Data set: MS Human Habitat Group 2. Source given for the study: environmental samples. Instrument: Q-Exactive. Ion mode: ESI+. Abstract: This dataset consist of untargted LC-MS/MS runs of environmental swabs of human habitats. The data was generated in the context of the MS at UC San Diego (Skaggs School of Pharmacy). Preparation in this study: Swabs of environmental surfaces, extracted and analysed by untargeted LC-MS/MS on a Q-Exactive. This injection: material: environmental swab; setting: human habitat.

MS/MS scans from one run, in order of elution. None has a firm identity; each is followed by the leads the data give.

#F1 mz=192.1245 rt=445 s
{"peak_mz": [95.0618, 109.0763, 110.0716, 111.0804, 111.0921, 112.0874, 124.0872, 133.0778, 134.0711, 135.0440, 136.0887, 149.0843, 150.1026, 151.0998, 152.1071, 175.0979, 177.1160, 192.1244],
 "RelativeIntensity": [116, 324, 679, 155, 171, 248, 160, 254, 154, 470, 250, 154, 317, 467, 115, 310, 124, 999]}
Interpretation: Ion formula C9H14N5+; adduct and structure open. Another ion of the same compound would help confirm this.

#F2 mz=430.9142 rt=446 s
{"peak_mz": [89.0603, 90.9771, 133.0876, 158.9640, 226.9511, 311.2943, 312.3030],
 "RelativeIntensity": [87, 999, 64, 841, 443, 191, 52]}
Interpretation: Reads as salt cluster ion (C6H6O12Na7+).

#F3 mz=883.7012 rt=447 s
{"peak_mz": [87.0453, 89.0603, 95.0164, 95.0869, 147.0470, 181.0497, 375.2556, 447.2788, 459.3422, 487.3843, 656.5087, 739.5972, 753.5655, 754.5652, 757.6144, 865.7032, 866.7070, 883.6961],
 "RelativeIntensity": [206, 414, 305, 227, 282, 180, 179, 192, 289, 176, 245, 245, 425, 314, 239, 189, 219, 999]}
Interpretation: By mass alone: 89.0603 C4H9O2+. Often a marker: 89.0603 (polyethylene glycol unit); isomers are possible.

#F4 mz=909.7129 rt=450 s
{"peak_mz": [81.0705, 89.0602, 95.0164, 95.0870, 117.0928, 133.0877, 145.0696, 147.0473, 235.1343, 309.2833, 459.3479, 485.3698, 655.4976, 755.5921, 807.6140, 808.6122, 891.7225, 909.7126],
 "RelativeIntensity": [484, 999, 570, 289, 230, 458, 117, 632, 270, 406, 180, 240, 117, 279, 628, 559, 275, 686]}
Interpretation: By mass alone: 89.0602 C4H9O2+, 81.0705 C6H9+. Often a marker: 89.0602 (polyethylene glycol unit); isomers are possible.

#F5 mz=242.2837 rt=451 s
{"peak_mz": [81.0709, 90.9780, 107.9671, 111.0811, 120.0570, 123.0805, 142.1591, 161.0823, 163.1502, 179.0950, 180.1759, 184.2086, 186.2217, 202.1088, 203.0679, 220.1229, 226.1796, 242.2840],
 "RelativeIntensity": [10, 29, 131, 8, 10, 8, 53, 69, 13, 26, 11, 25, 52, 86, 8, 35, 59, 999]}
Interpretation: Ion formula C16H36N+; adduct and structure open.

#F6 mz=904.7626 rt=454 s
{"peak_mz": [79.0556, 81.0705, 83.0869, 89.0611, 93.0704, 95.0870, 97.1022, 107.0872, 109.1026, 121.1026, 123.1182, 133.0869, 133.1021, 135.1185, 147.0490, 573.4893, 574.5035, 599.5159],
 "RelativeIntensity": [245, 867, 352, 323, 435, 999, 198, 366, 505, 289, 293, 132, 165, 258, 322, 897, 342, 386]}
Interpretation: By mass alone: 93.0704 C7H9+, 81.0705 C6H9+.

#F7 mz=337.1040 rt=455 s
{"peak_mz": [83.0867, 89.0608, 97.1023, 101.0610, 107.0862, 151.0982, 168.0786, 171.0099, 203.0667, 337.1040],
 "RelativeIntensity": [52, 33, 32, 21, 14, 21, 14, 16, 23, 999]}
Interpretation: Tentative composition C18H18NaO5+. This scan alone may not settle the call.

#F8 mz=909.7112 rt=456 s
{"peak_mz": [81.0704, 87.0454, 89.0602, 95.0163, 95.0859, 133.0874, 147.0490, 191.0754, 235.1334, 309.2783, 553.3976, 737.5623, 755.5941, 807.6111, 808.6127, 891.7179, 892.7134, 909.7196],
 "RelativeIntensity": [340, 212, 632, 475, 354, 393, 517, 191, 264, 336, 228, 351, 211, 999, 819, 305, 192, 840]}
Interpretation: By mass alone: 95.0859 C7H11+, 89.0602 C4H9O2+, 81.0704 C6H9+. Often a marker: 89.0602 (polyethylene glycol unit); isomers are possible.
